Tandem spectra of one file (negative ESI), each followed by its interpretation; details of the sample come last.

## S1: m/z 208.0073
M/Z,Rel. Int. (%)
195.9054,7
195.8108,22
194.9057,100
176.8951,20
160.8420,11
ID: Likely inorganic or metal-containing ion.

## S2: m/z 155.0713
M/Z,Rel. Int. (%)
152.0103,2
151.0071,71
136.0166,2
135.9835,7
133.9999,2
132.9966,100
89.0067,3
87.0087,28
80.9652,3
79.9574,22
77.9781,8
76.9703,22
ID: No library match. Formula: undetermined. Neutral losses: C5H8 to 87.0087. Small ions: 87.0087 C3H3O3-.

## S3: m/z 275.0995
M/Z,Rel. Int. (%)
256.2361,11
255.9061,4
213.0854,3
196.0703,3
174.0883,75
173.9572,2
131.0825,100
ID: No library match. Candidate ion formulas, none certain: C9H15N4O6- (score 0.59, explains 70%). If right, neutral C9H16N4O6, [M-H]-. Assuming C9H15N4O6-: assigned ions: 174.0883 C6H12N3O3-, 131.0825 C5H11N2O2-.

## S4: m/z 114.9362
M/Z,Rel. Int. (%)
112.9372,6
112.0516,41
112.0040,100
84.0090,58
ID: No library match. Formula: undetermined.

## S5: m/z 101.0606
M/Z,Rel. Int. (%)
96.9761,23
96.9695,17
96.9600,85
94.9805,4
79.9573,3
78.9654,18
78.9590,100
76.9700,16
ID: Best ion formula, uncertain: C5H9O2-. Some main peaks are unassigned, so the spectrum may be mixed.

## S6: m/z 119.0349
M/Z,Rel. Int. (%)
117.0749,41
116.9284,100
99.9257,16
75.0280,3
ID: The ion is C4H7O4-. Some main peaks are unassigned, so the spectrum may be mixed.

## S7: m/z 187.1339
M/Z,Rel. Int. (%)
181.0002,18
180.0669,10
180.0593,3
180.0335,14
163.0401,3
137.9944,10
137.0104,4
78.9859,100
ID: The ion is C10H19O3-. Some main peaks are unassigned, so the spectrum may be mixed.

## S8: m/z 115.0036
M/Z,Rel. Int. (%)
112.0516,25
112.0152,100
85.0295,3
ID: The ion is C4H3O4-. Some main peaks are unassigned, so the spectrum may be mixed.

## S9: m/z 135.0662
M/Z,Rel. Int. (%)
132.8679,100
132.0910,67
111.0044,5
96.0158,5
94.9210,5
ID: The ion is C5H11O4-. Some main peaks are unassigned, so the spectrum may be mixed.

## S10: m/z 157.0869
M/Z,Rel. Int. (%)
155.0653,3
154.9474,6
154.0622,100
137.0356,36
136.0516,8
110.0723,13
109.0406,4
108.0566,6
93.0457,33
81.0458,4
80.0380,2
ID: Best ion formula, uncertain: C8H13O3-.

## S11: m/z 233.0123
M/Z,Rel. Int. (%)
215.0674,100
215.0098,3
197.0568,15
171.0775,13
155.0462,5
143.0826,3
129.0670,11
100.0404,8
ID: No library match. Formula: undetermined.

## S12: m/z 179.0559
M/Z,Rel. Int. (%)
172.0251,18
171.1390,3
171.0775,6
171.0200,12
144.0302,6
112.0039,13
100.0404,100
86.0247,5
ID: Best ion formula, uncertain: C6H11O6-. Some main peaks are unassigned, so the spectrum may be mixed.

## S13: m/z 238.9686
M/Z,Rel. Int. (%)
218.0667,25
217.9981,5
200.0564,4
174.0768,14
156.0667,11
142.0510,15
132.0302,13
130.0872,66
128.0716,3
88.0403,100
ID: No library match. Formula: undetermined.

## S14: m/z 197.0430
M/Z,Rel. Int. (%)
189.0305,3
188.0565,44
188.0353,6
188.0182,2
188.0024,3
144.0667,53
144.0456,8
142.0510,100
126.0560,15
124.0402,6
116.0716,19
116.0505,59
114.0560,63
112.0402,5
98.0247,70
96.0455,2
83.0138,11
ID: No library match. Formula: undetermined. Small ions: 83.0138 C4H3O2-.

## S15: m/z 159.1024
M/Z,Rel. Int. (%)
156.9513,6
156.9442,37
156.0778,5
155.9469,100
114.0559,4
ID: The ion is C8H15O3-. Some main peaks are unassigned, so the spectrum may be mixed.

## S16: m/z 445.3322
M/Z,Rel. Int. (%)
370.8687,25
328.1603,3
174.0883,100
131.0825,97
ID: Best ion formula, uncertain: C28H45O4-. Some main peaks are unassigned, so the spectrum may be mixed.

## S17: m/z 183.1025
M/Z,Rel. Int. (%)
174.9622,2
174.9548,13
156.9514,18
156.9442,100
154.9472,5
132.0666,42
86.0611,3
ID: Best ion formula, uncertain: C10H15O3-. Some main peaks are unassigned, so the spectrum may be mixed.

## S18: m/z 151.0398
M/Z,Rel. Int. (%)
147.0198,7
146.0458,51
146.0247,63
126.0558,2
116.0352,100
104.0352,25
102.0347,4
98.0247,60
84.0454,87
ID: Best ion formula, uncertain: C8H7O3-. Some main peaks are unassigned, so the spectrum may be mixed.

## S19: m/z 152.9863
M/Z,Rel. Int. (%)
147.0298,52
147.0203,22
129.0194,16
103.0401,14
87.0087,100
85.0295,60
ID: Best ion formula, uncertain: C3H5O5S-. Some main peaks are unassigned, so the spectrum may be mixed.
